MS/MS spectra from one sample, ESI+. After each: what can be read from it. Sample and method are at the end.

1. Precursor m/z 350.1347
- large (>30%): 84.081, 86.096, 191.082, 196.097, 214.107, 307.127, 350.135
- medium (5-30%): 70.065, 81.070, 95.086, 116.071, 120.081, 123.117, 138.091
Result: Ranked ion formulas (unconfirmed): C16H20N3O6+, score 0.70. Top candidate: [M+H]+ of C16H19N3O6. If C16H20N3O6+: fragment formulas: 307.127 C15H19N2O5+, 214.107 C10H16NO4+, 196.097 C10H14NO3+, 191.082 C10H11N2O2+, 138.091 C8H12NO+, 123.117 C9H15+, 120.081 C8H10N+, 116.071 C5H10NO2+, 95.086 C7H11+, 86.096 C5H12N+, 84.081 C5H10N+, 81.070 C6H9+, 70.065 C4H8N+. Eluted at 157 s.

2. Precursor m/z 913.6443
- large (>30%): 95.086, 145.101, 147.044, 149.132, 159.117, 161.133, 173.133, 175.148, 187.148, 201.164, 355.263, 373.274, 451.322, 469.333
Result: Small ions: 173.133 C13H17+, 161.133 C12H17+, 159.117 C12H15+, 149.132 C11H17+, 145.101 C11H13+, 95.086 C7H11+. Eluted at 243 s.

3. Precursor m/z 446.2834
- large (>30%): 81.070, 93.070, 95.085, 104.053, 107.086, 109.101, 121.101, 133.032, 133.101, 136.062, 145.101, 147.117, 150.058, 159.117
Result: Small ions: 159.117 C12H15+, 147.117 C11H15+, 145.101 C11H13+, 109.101 C8H13+, 107.086 C8H11+, 95.085 C7H11+, 93.070 C7H9+, 81.070 C6H9+. Eluted at 206 s.

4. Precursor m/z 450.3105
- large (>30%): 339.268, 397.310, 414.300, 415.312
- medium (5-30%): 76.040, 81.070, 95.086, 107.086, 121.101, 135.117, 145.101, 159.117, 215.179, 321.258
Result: Small ions: 159.117 C12H15+, 145.101 C11H13+, 135.117 C10H15+, 107.086 C8H11+, 95.086 C7H11+, 81.070 C6H9+, 76.040 C2H6NO2+. Eluted at 268 s.

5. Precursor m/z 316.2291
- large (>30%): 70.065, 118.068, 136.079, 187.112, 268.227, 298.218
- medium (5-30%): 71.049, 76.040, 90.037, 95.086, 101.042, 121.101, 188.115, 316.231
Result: Precursor loses H2O to 298.218, CH4S to 268.227. Small ions: 95.086 C7H11+, 76.040 C2H6NO2+, 71.049 C4H7O+, 70.065 C4H8N+. Eluted at 306 s.

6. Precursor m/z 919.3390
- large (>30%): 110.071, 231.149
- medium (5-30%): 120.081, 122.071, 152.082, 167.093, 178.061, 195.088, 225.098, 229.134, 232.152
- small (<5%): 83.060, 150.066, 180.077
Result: Small ions: 122.071 C6H8N3+, 120.081 C8H10N+, 110.071 C5H8N3+. Eluted at 215 s.

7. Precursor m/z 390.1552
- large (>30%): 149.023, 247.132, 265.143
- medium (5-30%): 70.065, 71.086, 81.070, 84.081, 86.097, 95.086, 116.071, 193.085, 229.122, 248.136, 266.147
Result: Ranked ion formulas (unconfirmed): C20H24NO7+, score 0.76. If C20H24NO7+: fragment formulas: 265.143 C15H21O4+, 247.132 C15H19O3+, 229.122 C15H17O2+, 193.085 C11H13O3+, 149.023 C8H5O3+, 95.086 C7H11+, 81.070 C6H9+, 71.086 C5H11+. Eluted at 156 s.

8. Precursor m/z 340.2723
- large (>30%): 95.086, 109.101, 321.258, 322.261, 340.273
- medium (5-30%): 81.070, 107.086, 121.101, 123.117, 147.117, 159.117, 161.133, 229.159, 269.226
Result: Small ions: 161.133 C12H17+, 159.117 C12H15+, 147.117 C11H15+, 123.117 C9H15+, 109.101 C8H13+, 107.086 C8H11+, 95.086 C7H11+, 81.070 C6H9+. Eluted at 281 s.

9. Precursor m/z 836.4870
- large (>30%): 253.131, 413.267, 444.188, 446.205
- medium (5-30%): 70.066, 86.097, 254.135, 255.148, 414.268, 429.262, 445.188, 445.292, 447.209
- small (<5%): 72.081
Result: Small ions: 86.097 C5H12N+, 70.066 C4H8N+. Eluted at 273 s.

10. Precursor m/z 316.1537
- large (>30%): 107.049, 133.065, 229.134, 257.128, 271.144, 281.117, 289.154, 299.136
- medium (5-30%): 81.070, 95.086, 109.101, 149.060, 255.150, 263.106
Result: Ion formula C18H22NO4+; adduct and structure open. Much of the strong signal is not assigned to this ion. Eluted at 219 s.

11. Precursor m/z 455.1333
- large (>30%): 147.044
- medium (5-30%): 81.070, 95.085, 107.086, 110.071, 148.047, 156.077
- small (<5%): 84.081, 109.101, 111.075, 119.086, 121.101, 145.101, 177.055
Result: Ion C22H24NaO9+, likely [M+Na]+ of C22H24O9; structure open. A better scan would help confirm this. Confidence 0.78. Eluted at 202 s.
Structure candidates for C22H24O9 [M+Na]+, most likely first: COc1cc(C(=O)C(CO)Oc2c(OC)cc(C=CC=O)cc2OC)cc(OC)c1O (in silico), p=0.11; COC(=O)C=Cc1ccc(OC(CO)C(=O)c2cc(OC)c(O)c(OC)c2)c(OC)c1 (in silico), p=0.05; not listed, p=0.84
Annotated peaks: 177.055 = C10H9O3+; 147.044 = C9H7O2+; 107.086 = C8H11+; 95.085 = C7H11+; 81.070 = C6H9+

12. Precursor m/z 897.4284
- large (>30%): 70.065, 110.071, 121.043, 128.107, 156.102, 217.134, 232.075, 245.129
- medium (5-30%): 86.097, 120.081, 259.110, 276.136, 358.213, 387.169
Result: Small ions: 156.102 C8H14NO2+, 128.107 C7H14NO+, 120.081 C8H10N+, 110.071 C5H8N3+, 86.097 C5H12N+, 70.065 C4H8N+. Eluted at 178 s.

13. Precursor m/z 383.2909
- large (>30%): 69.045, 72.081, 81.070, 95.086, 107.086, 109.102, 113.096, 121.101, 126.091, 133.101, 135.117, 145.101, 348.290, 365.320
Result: Small ions: 145.101 C11H13+, 135.117 C10H15+, 126.091 C7H12NO+, 113.096 C7H13O+, 109.102 C8H13+, 107.086 C8H11+, 95.086 C7H11+, 81.070 C6H9+, 72.081 C4H10N+, 69.045 C3H5N2+. Eluted at 277 s.

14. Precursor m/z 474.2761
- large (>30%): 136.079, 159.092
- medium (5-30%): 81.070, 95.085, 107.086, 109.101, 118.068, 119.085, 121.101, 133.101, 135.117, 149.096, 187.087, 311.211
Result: Small ions: 159.092 C10H11N2+, 149.096 C10H13O+, 135.117 C10H15+, 119.085 C9H11+, 109.101 C8H13+, 107.086 C8H11+, 95.085 C7H11+, 81.070 C6H9+. Ranked ion formulas (unconfirmed): C26H40N3O3S+, score 0.10. Eluted at 302 s.

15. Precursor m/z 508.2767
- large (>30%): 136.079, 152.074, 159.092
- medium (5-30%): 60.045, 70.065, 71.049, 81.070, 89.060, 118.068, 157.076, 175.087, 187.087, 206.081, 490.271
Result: Small ions: 159.092 C10H11N2+, 157.076 C10H9N2+, 89.060 C4H9O2+, 81.070 C6H9+, 71.049 C4H7O+, 70.065 C4H8N+, 60.045 C2H6NO+. Eluted at 201 s.

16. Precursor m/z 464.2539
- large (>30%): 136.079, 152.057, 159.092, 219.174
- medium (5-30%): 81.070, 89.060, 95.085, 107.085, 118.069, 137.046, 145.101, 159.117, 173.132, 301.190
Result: Small ions: 173.132 C13H17+, 159.117 C12H15+, 159.092 C10H11N2+, 145.101 C11H13+, 137.046 C5H5N4O+, 107.085 C8H11+, 95.085 C7H11+, 89.060 C4H9O2+, 81.070 C6H9+. Ranked ion formulas (unconfirmed): C19H38N5O6S+, score 0.26. Eluted at 207 s.

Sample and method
Organism: Mus musculus
Mass spectrometer: Q Exactive
Study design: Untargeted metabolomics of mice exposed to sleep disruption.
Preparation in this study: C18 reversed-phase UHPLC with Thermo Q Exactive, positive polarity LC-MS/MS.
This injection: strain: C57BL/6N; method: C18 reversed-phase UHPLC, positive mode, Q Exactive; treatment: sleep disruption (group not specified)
Data set: ONR MouseStudy
MassIVE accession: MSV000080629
